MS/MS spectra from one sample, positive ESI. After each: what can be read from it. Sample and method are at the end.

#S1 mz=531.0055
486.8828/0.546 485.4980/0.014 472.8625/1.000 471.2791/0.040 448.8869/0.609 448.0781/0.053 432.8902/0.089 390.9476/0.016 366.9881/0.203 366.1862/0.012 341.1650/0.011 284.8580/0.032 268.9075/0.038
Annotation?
Reads as inorganic or metal-containing ion. Observed at 163 s.

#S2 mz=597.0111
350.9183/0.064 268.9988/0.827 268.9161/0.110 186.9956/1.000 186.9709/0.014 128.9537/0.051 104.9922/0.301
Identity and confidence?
Likely salt cluster ion: C14H21O14Na8+. Observed at 163 s.

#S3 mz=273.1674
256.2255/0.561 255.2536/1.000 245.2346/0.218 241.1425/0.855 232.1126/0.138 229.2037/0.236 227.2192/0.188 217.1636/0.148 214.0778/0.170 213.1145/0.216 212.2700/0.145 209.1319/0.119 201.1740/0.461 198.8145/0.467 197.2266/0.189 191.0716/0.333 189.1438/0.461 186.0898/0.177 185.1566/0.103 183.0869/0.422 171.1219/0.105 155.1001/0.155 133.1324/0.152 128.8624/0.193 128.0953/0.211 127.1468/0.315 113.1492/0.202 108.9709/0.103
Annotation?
Neutral losses: CH4O to 241.1425. No formula scored well. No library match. Observed at 167 s.

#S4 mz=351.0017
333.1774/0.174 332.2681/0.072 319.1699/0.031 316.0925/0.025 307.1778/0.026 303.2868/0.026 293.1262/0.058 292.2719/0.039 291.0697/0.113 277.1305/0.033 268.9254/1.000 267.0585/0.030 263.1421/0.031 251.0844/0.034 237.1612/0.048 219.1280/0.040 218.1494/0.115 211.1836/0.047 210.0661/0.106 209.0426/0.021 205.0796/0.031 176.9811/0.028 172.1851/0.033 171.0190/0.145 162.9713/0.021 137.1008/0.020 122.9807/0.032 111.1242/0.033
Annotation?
Likely salt cluster ion: C8H12O8Na5+. This scan alone may not settle the call. Observed at 169 s.

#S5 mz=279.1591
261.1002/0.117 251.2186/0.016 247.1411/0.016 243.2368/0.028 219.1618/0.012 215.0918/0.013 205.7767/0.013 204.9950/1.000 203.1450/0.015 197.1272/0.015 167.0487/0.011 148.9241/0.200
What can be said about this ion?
Tentative composition C16H23O4+. This scan alone may not settle the call. Much of the strong signal is not assigned to this ion. Observed at 173 s.

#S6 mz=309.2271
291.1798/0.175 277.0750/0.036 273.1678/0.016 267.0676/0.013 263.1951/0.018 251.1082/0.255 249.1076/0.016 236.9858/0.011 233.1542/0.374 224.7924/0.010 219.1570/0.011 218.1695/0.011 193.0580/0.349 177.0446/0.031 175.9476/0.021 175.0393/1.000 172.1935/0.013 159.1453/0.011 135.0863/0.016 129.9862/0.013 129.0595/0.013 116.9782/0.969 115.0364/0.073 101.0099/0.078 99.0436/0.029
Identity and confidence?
The ion is C15H33O6+. This scan alone may not settle the call. Much of the strong signal is not assigned to this ion. Observed at 178 s.

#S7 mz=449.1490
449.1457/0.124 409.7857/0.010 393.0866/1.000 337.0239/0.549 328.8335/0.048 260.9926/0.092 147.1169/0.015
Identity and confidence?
Neutral losses: C4H8 to 393.0866. Candidate ion formulas, none certain: C20H25N4O6S+ (87% of fragment height). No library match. Observed at 181 s.

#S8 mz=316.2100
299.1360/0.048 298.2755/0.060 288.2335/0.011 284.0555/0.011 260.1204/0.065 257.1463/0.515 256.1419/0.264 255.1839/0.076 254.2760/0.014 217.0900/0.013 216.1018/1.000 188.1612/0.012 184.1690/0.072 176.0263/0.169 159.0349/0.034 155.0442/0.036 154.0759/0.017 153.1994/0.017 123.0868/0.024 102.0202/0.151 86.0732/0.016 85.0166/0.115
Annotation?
Tentative composition C16H30NO5+. This scan alone may not settle the call. Much of the strong signal is not assigned to this ion. Observed at 187 s.

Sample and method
Organism or sample type: Homo sapiens
Mass spectrometer: LTQ Velos ETD
Clinical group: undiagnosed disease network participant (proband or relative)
Method: LC-MS/MS lipidomics positive mode
Material: blood plasma
Study: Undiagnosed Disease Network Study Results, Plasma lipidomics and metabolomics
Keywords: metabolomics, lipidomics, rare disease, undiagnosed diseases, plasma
